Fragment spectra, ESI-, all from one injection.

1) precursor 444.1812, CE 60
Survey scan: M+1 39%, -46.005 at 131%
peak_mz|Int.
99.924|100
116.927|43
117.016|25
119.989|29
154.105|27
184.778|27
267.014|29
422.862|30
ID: Tentative composition C19H30N3O7S-. Much of the strong signal is not assigned to this ion. It comes off at 8.7 min.

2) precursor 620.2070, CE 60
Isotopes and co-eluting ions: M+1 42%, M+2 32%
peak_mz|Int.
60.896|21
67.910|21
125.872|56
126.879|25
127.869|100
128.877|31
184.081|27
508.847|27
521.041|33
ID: Tentative composition C32H34N3O8S-. Much of the strong signal is not assigned to this ion. It comes off at 9.2 min.

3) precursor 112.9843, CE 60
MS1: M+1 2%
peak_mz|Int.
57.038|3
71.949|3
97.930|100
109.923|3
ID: Reads as inorganic or metal-containing ion. Estimated probability 0.65. It comes off at 9.4 min.

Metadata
Mass spectrometer: Thermo Q Exactive Orbitrap
Run details: run type: pooled QC; material: Feces; duration: 2 weeks; chromatography: Reversed phase; ACQUITY UPLC HSS T3 (100 x 2.1mm, 1.8um)
Dataset: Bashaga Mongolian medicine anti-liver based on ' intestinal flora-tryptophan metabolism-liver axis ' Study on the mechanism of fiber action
